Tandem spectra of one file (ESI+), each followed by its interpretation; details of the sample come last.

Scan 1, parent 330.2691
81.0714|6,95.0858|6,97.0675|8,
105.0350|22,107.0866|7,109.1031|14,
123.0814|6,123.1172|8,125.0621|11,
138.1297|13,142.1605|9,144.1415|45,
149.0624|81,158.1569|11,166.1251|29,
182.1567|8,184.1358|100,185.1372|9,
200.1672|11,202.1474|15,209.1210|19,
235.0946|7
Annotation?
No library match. No formula scored well. By mass alone: 142.1605 C9H20N+, 138.1297 C9H16N+, 109.1031 C8H13+, 107.0866 C8H11+, 81.0714 C6H9+. Retention time: 265 s.

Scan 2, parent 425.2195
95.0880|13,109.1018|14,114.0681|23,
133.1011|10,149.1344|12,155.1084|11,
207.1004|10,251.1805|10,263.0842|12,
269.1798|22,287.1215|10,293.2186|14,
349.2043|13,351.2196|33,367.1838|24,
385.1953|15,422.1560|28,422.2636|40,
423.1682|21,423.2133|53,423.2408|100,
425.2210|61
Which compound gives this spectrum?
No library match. No formula scored well. Mass differences fit C2H2O3 to 351.2196. By mass alone: 155.1084 C9H15O2+, 149.1344 C11H17+, 109.1018 C8H13+. Retention time: 266 s.

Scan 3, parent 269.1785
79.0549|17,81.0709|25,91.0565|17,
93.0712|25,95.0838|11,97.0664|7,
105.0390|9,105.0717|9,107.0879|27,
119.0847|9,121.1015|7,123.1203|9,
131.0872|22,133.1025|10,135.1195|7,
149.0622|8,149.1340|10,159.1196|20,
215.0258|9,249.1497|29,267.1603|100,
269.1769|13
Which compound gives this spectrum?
Best ion formula, uncertain: C15H25O4+. Retention time: 268 s.

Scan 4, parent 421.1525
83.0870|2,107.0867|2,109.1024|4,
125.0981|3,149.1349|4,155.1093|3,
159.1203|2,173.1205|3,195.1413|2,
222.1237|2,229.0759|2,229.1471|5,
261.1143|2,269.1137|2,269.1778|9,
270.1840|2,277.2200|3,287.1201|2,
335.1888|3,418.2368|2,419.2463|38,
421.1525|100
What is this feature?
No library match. No formula scored well. By mass alone: 125.0981 C8H13O+, 109.1024 C8H13+, 83.0870 C6H11+. Retention time: 268 s.

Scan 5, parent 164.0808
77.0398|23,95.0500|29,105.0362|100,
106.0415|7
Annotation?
Best ion formula, uncertain: C10H11O2+. What was isolated is the M+1 isotope of that ion. Retention time: 271 s.

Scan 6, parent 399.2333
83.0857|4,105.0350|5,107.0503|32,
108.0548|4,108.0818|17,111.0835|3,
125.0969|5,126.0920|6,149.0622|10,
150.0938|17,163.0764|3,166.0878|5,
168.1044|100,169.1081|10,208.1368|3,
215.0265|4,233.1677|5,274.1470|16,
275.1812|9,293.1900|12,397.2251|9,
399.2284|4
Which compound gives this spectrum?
C23H31N2O4+; most likely C23H30N2O4 as [M+H]+. No structure assigned. Some main peaks are unassigned, so the spectrum may be mixed. Retention time: 272 s.

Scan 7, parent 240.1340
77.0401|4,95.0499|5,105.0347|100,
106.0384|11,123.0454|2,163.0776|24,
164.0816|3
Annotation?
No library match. Formula candidates: C11H18N3O3+, score 0.55. The first would be C11H17N3O3 as [M+H]+. Assuming C11H18N3O3+: fragments: 105.0347 C7H5O+, 95.0499 C6H7O+. Retention time: 275 s.

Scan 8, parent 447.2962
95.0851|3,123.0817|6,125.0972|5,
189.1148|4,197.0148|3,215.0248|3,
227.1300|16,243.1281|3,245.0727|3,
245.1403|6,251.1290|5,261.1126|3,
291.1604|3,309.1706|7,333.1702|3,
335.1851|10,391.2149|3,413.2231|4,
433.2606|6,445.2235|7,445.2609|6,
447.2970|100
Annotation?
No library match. No formula scored well. Retention time: 275 s.

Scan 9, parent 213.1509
67.0548|14 C5H7+,77.0401|12 C6H5+,79.0554|34 C6H7+,
81.0700|56 C6H9+,91.0554|65 C7H7+,93.0703|35 C7H9+,
95.0491|20 C6H7O+,95.0856|31 C7H11+,105.0347|100 C7H5O+,
105.0711|18 C8H9+,106.0395|14,107.0863|36 C8H11+,
110.9759|22,117.0715|12 C9H9+,128.9878|13,
131.0868|17 C10H11+,146.9987|18,149.0620|44,
175.0292|10,185.0516|11,189.0450|11,
199.0646|10
Annotation?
Ion formula C12H21O3+; adduct and structure open. This scan alone may not settle the call. Retention time: 280 s.

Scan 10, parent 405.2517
83.0867|12 C6H11+,97.1013|51 C7H13+,107.0858|19 C8H11+,
109.1023|7 C8H13+,125.0970|100 C8H13O+,126.1003|8,
135.0813|10 C9H11O+,143.1082|9 C8H15O2+,153.0923|20 C9H13O2+,
163.0782|8,171.1036|41 C9H15O3+,189.1140|57 C9H17O4+,
193.1241|10 C12H17O2+,217.1452|54 C11H21O4+,218.1497|7,
227.1300|49 C12H19O4+,245.1411|61 C12H21O5+,246.1426|8,
293.2140|11 C18H29O3+,369.2289|15 C20H33O6+,387.2413|41 C20H35O7+,
403.2122|33
Identity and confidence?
Best ion formula, uncertain: C20H37O8+. Retention time: 281 s.

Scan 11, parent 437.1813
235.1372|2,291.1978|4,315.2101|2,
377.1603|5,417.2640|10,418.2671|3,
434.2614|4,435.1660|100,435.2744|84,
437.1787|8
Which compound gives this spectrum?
C20H30NaO9+; most likely C20H30O9 as [M+Na]+. No structure assigned. Retention time: 283 s.

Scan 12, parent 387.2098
79.0558|39 C6H7+,81.0718|52 C6H9+,95.0862|77 C7H11+,
109.1008|45 C8H13+,121.1012|41 C9H13+,123.0809|39 C8H11O+,
125.0990|100,127.0759|35 C7H11O2+,133.1021|36 C10H13+,
151.1148|57,165.0950|40,183.1022|42 C10H15O3+,
217.0816|37 C11H14NaO3+,229.0773|41,229.1117|68,
245.0750|37,247.0914|62 C12H16NaO4+,261.1076|41 C13H18NaO4+,
285.1037|57,368.2480|36,369.2007|43 C21H30NaO4+,
385.2583|54
Annotation?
Best ion formula, uncertain: C21H32NaO5+. This ion alone may not settle the call. Retention time: 283 s.

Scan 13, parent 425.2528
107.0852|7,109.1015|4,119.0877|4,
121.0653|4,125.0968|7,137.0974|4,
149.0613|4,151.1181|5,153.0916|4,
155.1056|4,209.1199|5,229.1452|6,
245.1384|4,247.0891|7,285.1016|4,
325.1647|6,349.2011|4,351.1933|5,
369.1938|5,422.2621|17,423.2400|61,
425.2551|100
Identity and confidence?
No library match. Formula candidates: C23H37O7+, score 0.47. Retention time: 284 s.

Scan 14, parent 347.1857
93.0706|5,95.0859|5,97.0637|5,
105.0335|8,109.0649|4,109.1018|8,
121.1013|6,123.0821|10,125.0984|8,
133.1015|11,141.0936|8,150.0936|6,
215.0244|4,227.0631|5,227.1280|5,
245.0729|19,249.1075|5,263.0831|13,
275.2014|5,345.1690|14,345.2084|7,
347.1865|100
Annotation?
Best ion formula, uncertain: C20H27O5+. Retention time: 285 s.

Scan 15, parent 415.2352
83.0862|19 C6H11+,97.1023|45 C7H13+,105.0366|11,
107.0851|18 C8H11+,109.1005|8 C8H13+,125.0973|100 C8H13O+,
126.0995|8,131.0884|7,135.0820|16 C9H11O+,
149.0611|35 C9H9O2+,149.0982|10 C10H13O+,153.0909|11 C9H13O2+,
165.1288|10 C11H17O+,171.1042|35,189.1124|40 C9H17O4+,
209.1196|9 C12H17O3+,227.1311|44,228.1355|10,
245.0716|10,263.0817|10,413.2417|8,
415.2372|40 C21H35O8+ (precursor)
Which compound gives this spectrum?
Best ion formula, uncertain: C21H35O8+. Retention time: 286 s.

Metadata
Source: Homo sapiens
Acquired on: impact
Material: Stool
Method: C18 RP-UHPLC, positive mode, Bruker Maxis Impact
Study: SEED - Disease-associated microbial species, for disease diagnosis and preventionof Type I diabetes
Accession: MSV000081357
